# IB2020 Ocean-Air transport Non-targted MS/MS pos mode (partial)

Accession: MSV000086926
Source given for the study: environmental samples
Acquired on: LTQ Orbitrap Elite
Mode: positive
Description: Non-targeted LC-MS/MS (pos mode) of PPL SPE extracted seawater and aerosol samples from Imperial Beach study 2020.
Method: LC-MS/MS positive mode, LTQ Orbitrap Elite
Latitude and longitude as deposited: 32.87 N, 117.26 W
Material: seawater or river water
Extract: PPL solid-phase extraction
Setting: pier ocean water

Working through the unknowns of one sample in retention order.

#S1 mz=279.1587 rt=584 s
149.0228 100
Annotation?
Tentatively Dibutyl phthalate, CCCCOC(=O)c1ccccc1C(=O)OCCCC or a related isomer (C16H22O4, [M+H]+).
Possible structures for C16H22O4 [M+H]+ (probability): Dibutyl phthalate, CCCCOC(=O)c1ccccc1C(=O)OCCCC, p=0.52; Diisobutyl phthalate, CC(C)COC(=O)c1ccccc1C(=O)OCC(C)C, p=0.07; MEHP, CCCCC(CC)COC(=O)c1ccccc1C(=O)O, p=0.05; not listed, p=0.36
Peak assignments: 149.0228: C8H5O3+

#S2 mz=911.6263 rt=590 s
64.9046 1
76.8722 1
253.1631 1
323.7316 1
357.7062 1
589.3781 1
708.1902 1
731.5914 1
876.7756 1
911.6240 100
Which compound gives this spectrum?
Composition C45H92NaO16+; not identified further. Another ion of the same compound would help confirm this.

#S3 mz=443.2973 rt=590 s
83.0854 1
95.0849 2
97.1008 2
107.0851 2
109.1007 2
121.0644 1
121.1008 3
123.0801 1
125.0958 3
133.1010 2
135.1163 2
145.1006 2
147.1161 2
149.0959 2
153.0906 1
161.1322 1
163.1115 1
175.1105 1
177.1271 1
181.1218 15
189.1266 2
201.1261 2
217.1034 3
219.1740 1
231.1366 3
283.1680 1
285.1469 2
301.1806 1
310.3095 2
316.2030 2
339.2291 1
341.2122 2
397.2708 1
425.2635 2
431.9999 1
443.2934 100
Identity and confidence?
Ranked ion formulas (unconfirmed): C28H43O2S+ (score 0.69, explains 79%); C22H44NaO7+ (score 0.17, explains 79%). Assuming C28H43O2S+: fragment formulas: 283.1680 C19H23O2+, 231.1366 C15H19O2+, 219.1740 C15H23O+, 217.1034 C14H17S+, 201.1261 C14H17O+, 189.1266 C13H17O+, 181.1218 C11H17O2+, 177.1271 C12H17O+, 175.1105 C12H15O+, 163.1115 C11H15O+, 161.1322 C12H17+, 153.0906 C9H13O2+, 149.0959 C10H13O+, 147.1161 C11H15+, 145.1006 C11H13+, 135.1163 C10H15+, 133.1010 C10H13+, 125.0958 C8H13O+, 123.0801 C8H11O+, 121.1008 C9H13+, 121.0644 C8H9O+, 109.1007 C8H13+, 107.0851 C8H11+, 97.1008 C7H13+, 95.0849 C7H11+, 83.0854 C6H11+.

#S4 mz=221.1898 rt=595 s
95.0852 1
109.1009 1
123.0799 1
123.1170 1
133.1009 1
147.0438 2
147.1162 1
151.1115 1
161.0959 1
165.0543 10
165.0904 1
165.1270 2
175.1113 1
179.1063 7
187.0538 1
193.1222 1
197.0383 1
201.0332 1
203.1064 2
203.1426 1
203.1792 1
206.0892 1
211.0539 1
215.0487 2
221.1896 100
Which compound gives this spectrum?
C15H25O+; most likely C15H24O as [M+H]+. No structure assigned.

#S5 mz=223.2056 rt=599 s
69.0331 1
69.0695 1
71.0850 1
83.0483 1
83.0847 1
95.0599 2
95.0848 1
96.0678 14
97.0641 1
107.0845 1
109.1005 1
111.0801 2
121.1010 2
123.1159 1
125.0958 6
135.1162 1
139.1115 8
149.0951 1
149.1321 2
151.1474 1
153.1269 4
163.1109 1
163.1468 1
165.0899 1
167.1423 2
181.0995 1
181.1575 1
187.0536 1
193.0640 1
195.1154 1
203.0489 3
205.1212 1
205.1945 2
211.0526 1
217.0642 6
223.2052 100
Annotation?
C15H27O+; most likely C15H26O as [M+H]+. No structure assigned.
Peak assignments: 69.0331: C4H5O+; 69.0695: C5H9+; 71.0850: C5H11+; 83.0483: C5H7O+; 83.0847: C6H11+; 95.0848: C7H11+; 97.0641: C6H9O+; 107.0845: C8H11+; 109.1005: C8H13+; 111.0801: C7H11O+; 121.1010: C9H13+; 123.1159: C9H15+; 125.0958: C8H13O+; 135.1162: C10H15+; 139.1115: C9H15O+; 149.1321: C11H17+; 151.1474: C11H19+; 153.1269: C10H17O+; 163.1468: C12H19+; 167.1423: C11H19O+; 181.1575: C12H21O+; 205.1945: C15H25+; 223.2052: C15H27O+ (precursor)

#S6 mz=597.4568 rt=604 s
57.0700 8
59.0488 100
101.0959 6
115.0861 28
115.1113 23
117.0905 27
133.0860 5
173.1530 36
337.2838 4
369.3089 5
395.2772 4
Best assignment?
C31H65O10+; most likely C31H64O10 as [M+H]+. No structure assigned. Class: Organooxygen compounds.
Possible structures for C31H64O10 [M+H]+ (probability): CCCCOC(C)COC(C)COC(C)COC(C)COC(C)COC(C)COC(C)COC(C)COC(C)CO, p=0.19; CCCCOCC(C)OCC(C)OCC(C)OCC(C)OCC(C)OCC(C)OCC(C)OCC(C)OCC(C)O, p=0.13; not listed, p=0.68
Peak assignments: 57.0700: C4H9+; 59.0488: C3H7O+; 101.0959: C6H13O+; 115.1113: C7H15O+; 117.0905: C6H13O2+; 133.0860: C6H13O3+; 173.1530: C10H21O2+

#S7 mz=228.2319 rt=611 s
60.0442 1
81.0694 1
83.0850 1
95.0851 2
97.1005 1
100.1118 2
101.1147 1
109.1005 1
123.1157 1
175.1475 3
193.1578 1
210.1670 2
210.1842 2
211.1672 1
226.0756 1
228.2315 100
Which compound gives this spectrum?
Best ion formula, uncertain: C14H30NO+.

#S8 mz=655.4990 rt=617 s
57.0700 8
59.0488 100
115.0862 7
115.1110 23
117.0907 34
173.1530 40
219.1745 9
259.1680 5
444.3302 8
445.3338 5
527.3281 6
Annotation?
C34H71O11+; most likely C34H70O11 as [M+H]+. No structure assigned.
Possible structures for C34H70O11 [M+H]+ (probability): CCCCOC(C)COC(C)COC(C)COC(C)COC(C)COC(C)COC(C)COC(C)COC(C)COC(C)CO, p=0.26; CCCCOCC(C)OCC(C)OCC(C)OCC(C)OCC(C)OCC(C)OCC(C)OCC(C)OCC(C)OCC(C)O (in silico), p=0.08; not listed, p=0.66
Peak assignments: 57.0700: C4H9+; 59.0488: C3H7O+; 115.1110: C7H15O+; 117.0907: C6H13O2+; 173.1530: C10H21O2+; 219.1745: C15H23O+; 259.1680: C17H23O2+

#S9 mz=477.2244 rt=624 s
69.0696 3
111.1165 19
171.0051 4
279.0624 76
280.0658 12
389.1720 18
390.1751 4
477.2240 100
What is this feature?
Tentatively CC(C)C(=O)OCC(C)(C)C(OC(=O)c1ccccc1C(=O)OCc1ccccc1)C(C)C or a related isomer (C27H34O6, [M+Na]+).
Possible structures for C27H34O6 [M+Na]+ (probability): CC(C)C(=O)OCC(C)(C)C(OC(=O)c1ccccc1C(=O)OCc1ccccc1)C(C)C, p=0.56; CCCC(=O)OCC(C)(C)C(OC(=O)c1ccccc1C(=O)OCc1ccccc1)C(C)C, p=0.08; CC(C)C(=O)OC(C(C)C)C(C)(C)COC(=O)c1ccccc1C(=O)OCc1ccccc1 (in silico), p=0.03; not listed, p=0.33
Peak assignments: 69.0696: C5H9+; 111.1165: C8H15+; 279.0624: C15H12NaO4+; 389.1720: C23H26NaO4+; 477.2240: C27H34NaO6+ (precursor)

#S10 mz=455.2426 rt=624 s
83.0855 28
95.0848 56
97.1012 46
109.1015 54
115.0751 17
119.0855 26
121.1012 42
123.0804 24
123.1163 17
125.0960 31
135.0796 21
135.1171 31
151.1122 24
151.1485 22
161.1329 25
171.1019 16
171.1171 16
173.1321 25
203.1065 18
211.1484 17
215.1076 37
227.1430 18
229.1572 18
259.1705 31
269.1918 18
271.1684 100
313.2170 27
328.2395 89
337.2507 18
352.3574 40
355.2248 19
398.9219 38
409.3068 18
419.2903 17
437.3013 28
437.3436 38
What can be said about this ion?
Best ion formula, uncertain: C27H35O6+.
Possible structures for C27H34O6 [M+H]+ (probability): CC1CC2C3CCC4=CC(=O)C=CC4(C)C3=CCC2(C)C1(C)C(=O)COC(=O)CCC(=O)O, p=0.10; not listed, p=0.90
Peak assignments: 83.0855: C6H11+; 95.0848: C7H11+; 97.1012: C7H13+; 109.1015: C8H13+; 115.0751: C6H11O2+; 119.0855: C9H11+; 121.1012: C9H13+; 123.0804: C8H11O+; 123.1163: C9H15+; 125.0960: C8H13O+; 135.0796: C9H11O+; 135.1171: C10H15+; 151.1485: C11H19+; 161.1329: C12H17+; 171.1019: C9H15O3+; 171.1171: C13H15+; 173.1321: C13H17+; 203.1065: C13H15O2+; 227.1430: C16H19O+; 229.1572: C16H21O+; 271.1684: C18H23O2+; 337.2507: C24H33O+; 355.2248: C23H31O3+

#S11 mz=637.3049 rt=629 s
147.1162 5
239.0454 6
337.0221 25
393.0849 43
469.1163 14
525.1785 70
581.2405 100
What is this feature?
Best ion formula, uncertain: C33H51O8P2+.
Possible structures for C33H50O8P2 [M+H]+ (probability): CC(C)(C)c1ccc(OP2(=O)OCC3(CO2)COP(=O)(Oc2ccc(C(C)(C)C)cc2C(C)(C)C)OC3)c(C(C)(C)C)c1, p=0.47; not listed, p=0.53
Peak assignments: 147.1162: C11H15+; 239.0454: C11H12O4P+; 337.0221: C11H15O8P2+; 393.0849: C15H23O8P2+; 469.1163: C21H27O8P2+; 525.1785: C25H35O8P2+; 581.2405: C29H43O8P2+

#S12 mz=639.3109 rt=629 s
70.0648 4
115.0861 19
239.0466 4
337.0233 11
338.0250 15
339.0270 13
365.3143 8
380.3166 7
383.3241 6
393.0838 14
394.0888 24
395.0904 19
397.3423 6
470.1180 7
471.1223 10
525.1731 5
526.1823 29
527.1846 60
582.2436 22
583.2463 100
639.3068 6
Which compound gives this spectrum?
Best ion formula, uncertain: C33H51O8P2+. The selected precursor is its M+2 isotope peak.

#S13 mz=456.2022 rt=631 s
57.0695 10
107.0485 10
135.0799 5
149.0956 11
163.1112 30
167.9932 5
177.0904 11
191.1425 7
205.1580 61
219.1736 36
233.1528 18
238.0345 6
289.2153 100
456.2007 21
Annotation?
Best ion formula, uncertain: C26H34NO2S2+.
Peak assignments: 57.0695: C4H9+; 107.0485: C7H7O+; 135.0799: C9H11O+; 149.0956: C10H13O+; 163.1112: C11H15O+; 167.9932: C7H6NS2+; 177.0904: C11H13O2+; 191.1425: C13H19O+; 205.1580: C14H21O+; 219.1736: C15H23O+; 233.1528: C15H21O2+; 238.0345: C11H12NOS2+; 289.2153: C19H29O2+; 456.2007: C26H34NO2S2+ (precursor)

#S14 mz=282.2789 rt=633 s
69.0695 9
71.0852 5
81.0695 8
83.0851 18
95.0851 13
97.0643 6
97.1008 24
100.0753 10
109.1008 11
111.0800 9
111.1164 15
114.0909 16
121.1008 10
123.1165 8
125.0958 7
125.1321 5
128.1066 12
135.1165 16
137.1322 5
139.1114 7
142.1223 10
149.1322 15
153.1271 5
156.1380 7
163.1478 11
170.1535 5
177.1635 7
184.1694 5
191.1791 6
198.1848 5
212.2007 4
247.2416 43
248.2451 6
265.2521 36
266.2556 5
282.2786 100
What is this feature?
A weak lead: FA 18:1 amide, C18H35NO, [M+H]+.
Peak assignments: 69.0695: C5H9+; 71.0852: C5H11+; 81.0695: C6H9+; 83.0851: C6H11+; 95.0851: C7H11+; 97.0643: C6H9O+; 97.1008: C7H13+; 100.0753: C5H10NO+; 109.1008: C8H13+; 111.0800: C7H11O+; 111.1164: C8H15+; 114.0909: C6H12NO+; 121.1008: C9H13+; 123.1165: C9H15+; 125.0958: C8H13O+; 125.1321: C9H17+; 128.1066: C7H14NO+; 135.1165: C10H15+; 137.1322: C10H17+; 139.1114: C9H15O+; 142.1223: C8H16NO+; 149.1322: C11H17+; 153.1271: C10H17O+; 156.1380: C9H18NO+; 170.1535: C10H20NO+; 184.1694: C11H22NO+; 198.1848: C12H24NO+; 212.2007: C13H26NO+; 247.2416: C18H31+; 265.2521: C18H33O+; 282.2786: C18H36NO+ (precursor)

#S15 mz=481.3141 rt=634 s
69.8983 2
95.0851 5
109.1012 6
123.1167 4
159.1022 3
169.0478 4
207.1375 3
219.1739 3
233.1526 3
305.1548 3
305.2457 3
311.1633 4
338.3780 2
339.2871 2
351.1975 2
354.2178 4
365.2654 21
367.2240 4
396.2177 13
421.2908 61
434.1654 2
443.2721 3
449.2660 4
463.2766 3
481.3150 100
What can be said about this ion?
Mass differences fit C2H4O2 to 421.2908. Small ions: 123.1167 C9H15+, 109.1012 C8H13+, 95.0851 C7H11+.
